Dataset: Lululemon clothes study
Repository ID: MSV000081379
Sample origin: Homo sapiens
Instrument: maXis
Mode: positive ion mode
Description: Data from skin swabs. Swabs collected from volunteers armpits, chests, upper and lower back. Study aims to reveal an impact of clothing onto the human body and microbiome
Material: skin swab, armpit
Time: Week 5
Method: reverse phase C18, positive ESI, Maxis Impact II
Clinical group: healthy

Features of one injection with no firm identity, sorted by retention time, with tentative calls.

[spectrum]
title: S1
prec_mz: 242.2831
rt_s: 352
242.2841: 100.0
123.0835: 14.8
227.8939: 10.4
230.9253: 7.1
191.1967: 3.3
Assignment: Best ion formula, uncertain: C16H36N+.

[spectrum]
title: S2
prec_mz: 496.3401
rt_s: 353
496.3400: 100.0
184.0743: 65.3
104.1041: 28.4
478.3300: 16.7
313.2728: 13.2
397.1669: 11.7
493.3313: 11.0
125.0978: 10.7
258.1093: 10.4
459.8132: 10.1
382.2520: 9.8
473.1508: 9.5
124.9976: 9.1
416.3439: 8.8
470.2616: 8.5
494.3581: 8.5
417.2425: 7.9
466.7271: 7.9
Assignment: Ion formula C24H51NO7P+; adduct and structure open.

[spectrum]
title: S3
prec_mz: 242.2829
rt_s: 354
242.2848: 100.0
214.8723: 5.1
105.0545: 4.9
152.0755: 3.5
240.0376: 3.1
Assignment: Best ion formula, uncertain: C16H36N+.

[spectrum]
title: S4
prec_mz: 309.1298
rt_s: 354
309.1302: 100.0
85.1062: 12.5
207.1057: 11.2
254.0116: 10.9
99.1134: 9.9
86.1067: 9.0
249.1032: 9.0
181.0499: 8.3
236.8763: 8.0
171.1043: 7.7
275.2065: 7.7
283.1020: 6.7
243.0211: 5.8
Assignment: Best ion formula, uncertain: C14H22NaO6+. This ion alone may not settle the call.

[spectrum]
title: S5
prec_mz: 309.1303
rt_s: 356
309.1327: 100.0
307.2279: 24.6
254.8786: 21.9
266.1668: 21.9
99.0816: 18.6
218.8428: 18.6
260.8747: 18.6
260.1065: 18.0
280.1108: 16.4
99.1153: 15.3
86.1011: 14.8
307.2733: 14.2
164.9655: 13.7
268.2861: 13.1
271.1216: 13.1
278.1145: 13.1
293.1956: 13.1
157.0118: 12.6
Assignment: Ion formula C14H22NaO6+; adduct and structure open. This ion alone may not settle the call. Some main peaks are unassigned, so the spectrum may be mixed.

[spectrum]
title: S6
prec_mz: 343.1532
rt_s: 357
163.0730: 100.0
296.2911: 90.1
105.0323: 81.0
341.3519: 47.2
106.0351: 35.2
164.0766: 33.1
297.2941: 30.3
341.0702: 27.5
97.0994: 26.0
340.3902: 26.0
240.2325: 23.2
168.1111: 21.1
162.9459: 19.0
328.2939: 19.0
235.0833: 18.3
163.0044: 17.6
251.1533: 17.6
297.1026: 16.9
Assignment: Best ion formula, uncertain: C20H23O5+. Some main peaks are unassigned, so the spectrum may be mixed.

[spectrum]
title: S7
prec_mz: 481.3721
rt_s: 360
173.1544: 100.0 C10H21O2+
115.1105: 33.7 C7H15O+
117.0915: 32.2 C6H13O2+
175.1310: 11.9 C9H19O3+
339.2921: 11.9
309.2295: 10.9 C15H33O6+ (C10H20O2 lost)
481.3690: 10.7 C25H53O8+ (precursor)
249.2163: 10.2
232.2022: 9.4
173.0190: 9.0
101.1011: 8.2
142.0260: 8.2
145.0992: 8.2
272.8822: 8.2
118.0953: 8.0
369.9931: 8.0
116.1148: 7.7
136.0919: 7.3
Assignment: Likely formula C25H52O8 ([M+H]+, ion C25H53O8+). Class: Organooxygen compounds. A better scan would help confirm this. Confidence 0.90.
Structure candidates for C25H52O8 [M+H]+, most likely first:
  CCCCOCC(C)OCC(C)OCC(C)OCC(C)OCC(C)OCC(C)OCC(C)O (14%)
  CC(C)COC(C)COC(C)COC(C)COC(C)COC(C)COC(C)COC(C)CO (13%)
  CCCCOC(C)COC(C)COC(C)COC(C)COC(C)COC(C)COC(C)CO (5%)
  CCC(C)OCC(C)OCC(C)OCC(C)OCC(C)OCC(C)OCC(C)OCC(C)O (4%)
  other (64%)

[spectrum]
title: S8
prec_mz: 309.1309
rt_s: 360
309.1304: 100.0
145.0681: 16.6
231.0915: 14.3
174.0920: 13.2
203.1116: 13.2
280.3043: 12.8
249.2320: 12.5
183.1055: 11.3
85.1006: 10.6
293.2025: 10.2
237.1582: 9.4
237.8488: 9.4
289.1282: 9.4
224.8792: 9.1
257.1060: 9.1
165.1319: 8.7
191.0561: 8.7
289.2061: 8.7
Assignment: Best ion formula, uncertain: C14H22NaO6+. This ion alone may not settle the call.

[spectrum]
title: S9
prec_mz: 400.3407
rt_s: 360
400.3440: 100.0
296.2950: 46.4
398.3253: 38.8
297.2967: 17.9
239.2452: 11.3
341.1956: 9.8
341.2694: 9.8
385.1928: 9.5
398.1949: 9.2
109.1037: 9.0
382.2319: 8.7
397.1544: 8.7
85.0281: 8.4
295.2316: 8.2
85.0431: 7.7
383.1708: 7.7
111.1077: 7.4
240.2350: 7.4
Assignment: Best ion formula, uncertain: C23H46NO4+.

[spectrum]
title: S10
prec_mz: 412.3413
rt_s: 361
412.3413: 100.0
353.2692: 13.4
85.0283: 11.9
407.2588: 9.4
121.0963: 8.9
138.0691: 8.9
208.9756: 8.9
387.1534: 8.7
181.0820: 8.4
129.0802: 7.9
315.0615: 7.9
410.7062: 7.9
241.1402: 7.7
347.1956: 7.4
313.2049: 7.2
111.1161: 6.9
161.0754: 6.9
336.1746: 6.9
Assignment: Best ion formula, uncertain: C24H46NO4+. A better scan would help confirm this.

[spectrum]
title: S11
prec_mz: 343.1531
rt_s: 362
163.0753: 100.0 C10H11O2+ (C10H12O3 lost)
105.0329: 31.7 C7H5O+
164.0794: 22.3
106.0351: 8.0
335.1889: 6.6
296.2925: 6.5
163.1322: 6.3
341.3502: 6.1
242.2359: 5.1
249.2536: 4.9
165.0828: 4.8
91.0523: 4.6
192.1060: 4.6
293.0930: 4.6
111.0382: 4.2
307.2660: 4.2
323.1684: 4.1
213.0454: 3.9
Assignment: Tentatively Di(propylene glycol) dibenzoate, CC(COCC(C)OC(=O)c1ccccc1)OC(=O)c1ccccc1 (C20H22O5, [M+H]+). A better scan would help confirm this. Confidence 0.50.
Structure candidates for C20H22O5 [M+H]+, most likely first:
  Di(propylene glycol) dibenzoate, CC(COCC(C)OC(=O)c1ccccc1)OC(=O)c1ccccc1 (50%)
  2-(2-benzoyloxypropoxy)propyl benzoate, CC(COC(=O)c1ccccc1)OCC(C)OC(=O)c1ccccc1 (8%)
  3-(3-benzoyloxypropoxy)propyl benzoate, O=C(OCCCOCCCOC(=O)c1ccccc1)c1ccccc1 (6%)
  3-(2-benzoyloxypropoxy)propyl benzoate, CC(COCCCOC(=O)c1ccccc1)OC(=O)c1ccccc1 (3%)
  other (33%)

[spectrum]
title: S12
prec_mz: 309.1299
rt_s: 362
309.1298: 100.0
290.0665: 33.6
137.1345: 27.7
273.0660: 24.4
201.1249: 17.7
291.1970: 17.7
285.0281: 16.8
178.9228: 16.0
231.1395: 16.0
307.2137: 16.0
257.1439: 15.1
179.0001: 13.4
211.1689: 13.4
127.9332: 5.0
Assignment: Best ion formula, uncertain: C14H22NaO6+. This ion alone may not settle the call.

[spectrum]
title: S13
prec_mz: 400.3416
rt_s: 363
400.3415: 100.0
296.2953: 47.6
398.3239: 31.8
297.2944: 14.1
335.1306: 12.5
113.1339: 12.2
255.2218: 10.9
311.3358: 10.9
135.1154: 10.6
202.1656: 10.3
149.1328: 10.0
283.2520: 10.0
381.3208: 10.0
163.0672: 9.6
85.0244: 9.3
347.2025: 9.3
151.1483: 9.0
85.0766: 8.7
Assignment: Best ion formula, uncertain: C23H46NO4+.

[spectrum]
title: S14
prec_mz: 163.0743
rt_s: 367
163.0744: 100.0 C10H11O2+ (precursor)
105.0333: 62.9 C7H5O+ (C3H6O lost)
106.0373: 10.8
118.0518: 10.1
125.9810: 9.4
Assignment: Best ion formula, uncertain: C10H11O2+. Confidence 0.64.
Structure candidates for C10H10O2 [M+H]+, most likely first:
  Benzoylacetone, CC(=O)CC(=O)c1ccccc1 (30%)
  Allyl benzoate, C=CCOC(=O)c1ccccc1 (7%)
  cyclopropyl benzoate, O=C(OC1CC1)c1ccccc1 (3%)
  other (60%)

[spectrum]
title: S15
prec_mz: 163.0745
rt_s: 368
163.0745: 100.0 C10H11O2+ (precursor)
105.0323: 38.2 C7H5O+ (C3H6O lost)
106.0360: 13.9
118.9993: 10.9
Assignment: Ion formula C10H11O2+; adduct and structure open. A better scan would help confirm this. Confidence 0.98.
Structure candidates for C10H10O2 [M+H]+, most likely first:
  Benzoylacetone, CC(=O)CC(=O)c1ccccc1 (37%)
  Allyl benzoate, C=CCOC(=O)c1ccccc1 (16%)
  other (47%)

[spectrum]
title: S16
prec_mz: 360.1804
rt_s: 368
163.0751: 100.0 C10H11O2+ (C10H15NO3 lost)
164.0756: 17.1
105.0336: 16.6 C7H5O+
148.9855: 9.7
358.2206: 6.0
102.0894: 5.0
338.1707: 4.8
333.1540: 4.0
133.1067: 3.9
340.1549: 3.7
105.0748: 3.5
350.6808: 3.4
208.1269: 3.3
341.2613: 3.3
341.1988: 3.0
149.9950: 2.9
344.1628: 2.9
106.0344: 2.5
Assignment: Ion formula C20H26NO5+; adduct and structure open. A better scan would help confirm this. Confidence 0.92.

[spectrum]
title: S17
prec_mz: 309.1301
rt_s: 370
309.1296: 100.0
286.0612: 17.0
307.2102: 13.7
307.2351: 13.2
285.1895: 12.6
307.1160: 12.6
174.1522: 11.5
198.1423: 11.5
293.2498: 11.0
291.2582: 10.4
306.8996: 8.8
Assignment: Ion formula C14H22NaO6+; adduct and structure open. This ion alone may not settle the call.

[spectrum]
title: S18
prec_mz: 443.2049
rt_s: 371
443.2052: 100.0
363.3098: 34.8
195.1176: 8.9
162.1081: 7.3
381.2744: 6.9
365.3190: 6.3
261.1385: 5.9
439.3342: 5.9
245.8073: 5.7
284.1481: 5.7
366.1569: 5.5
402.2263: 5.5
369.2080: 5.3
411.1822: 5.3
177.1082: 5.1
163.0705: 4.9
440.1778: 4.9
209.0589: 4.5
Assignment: Mass differences fit CH4O to 411.1822, C2H2O3 to 369.2080. No confident formula. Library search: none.

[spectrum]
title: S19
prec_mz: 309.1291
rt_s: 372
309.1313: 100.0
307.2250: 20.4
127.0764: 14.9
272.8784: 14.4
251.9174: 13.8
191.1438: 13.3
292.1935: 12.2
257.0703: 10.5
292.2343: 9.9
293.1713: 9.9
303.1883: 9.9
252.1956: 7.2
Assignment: Ion formula C14H22NaO6+; adduct and structure open. This ion alone may not settle the call.

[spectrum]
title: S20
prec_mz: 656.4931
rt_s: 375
656.4936: 100.0 C33H70NO11+ (precursor)
639.4666: 33.9 C33H67O11+ (NH3 lost)
157.1215: 19.8 C9H17O2+
233.1765: 14.8 C12H25O4+
619.3973: 12.6
158.1260: 10.4
99.0801: 8.5 C6H11O+
175.1317: 8.1 C9H19O3+
331.2486: 7.9 C18H35O5+
159.1353: 7.0
216.1664: 6.8
273.2061: 6.4 C15H29O4+
215.1646: 5.8 C12H23O3+
344.1852: 5.7
339.2082: 5.5
375.2184: 5.0
509.2656: 5.0
640.4620: 4.9 C32H66NO11+ (CH4 lost)
Assignment: Likely formula C33H66O11 ([M+NH4]+, ion C33H70NO11+). A better scan would help confirm this. Confidence 0.87.

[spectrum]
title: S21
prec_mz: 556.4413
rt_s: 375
556.4423: 100.0 C28H62NO9+ (precursor)
173.1536: 72.6 C10H21O2+
539.4172: 41.7 C28H59O9+ (NH3 lost)
540.4225: 30.3
115.1110: 18.0 C7H15O+
429.3201: 16.7
101.0938: 14.8
231.1942: 14.6 C13H27O3+
117.0905: 12.6 C6H13O2+
455.2756: 11.2
174.1542: 10.7
291.2176: 9.2 C15H31O5+
458.7751: 9.2
369.2119: 9.0
429.2905: 9.0
458.1952: 9.0
289.1517: 8.5
349.2505: 8.5
Assignment: Likely formula C28H58O9 ([M+NH4]+, ion C28H62NO9+). A better scan would help confirm this. Confidence 0.92.
Structure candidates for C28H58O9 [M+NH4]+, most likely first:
  CCCCOCC(C)OCC(C)OCC(C)OCC(C)OCC(C)OCC(C)OCC(C)OCC(C)O (36%)
  CCCCOC(C)COC(C)COC(C)COC(C)COC(C)COC(C)COC(C)COC(C)CO (10%)
  other (54%)

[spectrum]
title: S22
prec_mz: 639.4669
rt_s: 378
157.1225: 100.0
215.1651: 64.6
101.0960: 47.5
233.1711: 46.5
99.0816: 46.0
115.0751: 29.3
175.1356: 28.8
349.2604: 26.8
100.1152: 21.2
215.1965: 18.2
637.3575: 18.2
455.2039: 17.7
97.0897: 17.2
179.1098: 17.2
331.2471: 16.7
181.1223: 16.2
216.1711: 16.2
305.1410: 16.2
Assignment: Best ion formula, uncertain: C33H67O11+.

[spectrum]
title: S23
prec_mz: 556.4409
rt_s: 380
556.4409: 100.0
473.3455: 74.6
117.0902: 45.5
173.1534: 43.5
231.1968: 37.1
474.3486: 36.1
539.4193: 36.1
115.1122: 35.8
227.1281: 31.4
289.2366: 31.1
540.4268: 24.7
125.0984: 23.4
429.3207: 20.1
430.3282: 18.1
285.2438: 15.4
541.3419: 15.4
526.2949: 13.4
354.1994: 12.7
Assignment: Ion formula C28H62NO9+; adduct and structure open. A better scan would help confirm this.

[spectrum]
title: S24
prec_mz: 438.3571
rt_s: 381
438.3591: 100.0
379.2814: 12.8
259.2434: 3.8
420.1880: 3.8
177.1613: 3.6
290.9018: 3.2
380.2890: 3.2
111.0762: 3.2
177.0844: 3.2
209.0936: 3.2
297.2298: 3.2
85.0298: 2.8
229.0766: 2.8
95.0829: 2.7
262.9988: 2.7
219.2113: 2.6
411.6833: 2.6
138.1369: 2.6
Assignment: Best ion formula, uncertain: C26H48NO4+.

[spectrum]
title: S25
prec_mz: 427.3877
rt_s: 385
324.3267: 100.0 C21H42NO+ (C4H9NO2 lost)
427.3877: 24.7 C25H51N2O3+ (precursor)
325.3293: 16.9
85.0274: 2.3
326.3329: 2.1
324.4009: 1.4
283.2595: 1.2
165.0885: 1.0
Assignment: Tentatively carboxymethyl-dimethyl-[3-(octadecanoylamino)propyl]azanium, CCCCCCCCCCCCCCCCCC(=O)NCCC[N+](C)(C)CC(=O)[O-] or a related isomer (C25H50N2O3, [M+H]+). Confidence 0.69.
Structure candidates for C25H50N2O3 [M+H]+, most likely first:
  carboxymethyl-dimethyl-[3-(octadecanoylamino)propyl]azanium, CCCCCCCCCCCCCCCCCC(=O)NCCC[N+](C)(C)CC(=O)[O-] (69%)
  CC(C)CCCCCCCCCCCCCCC(=O)NCCC[N+](C)(C)CC(=O)[O-] (6%)
  other (25%)
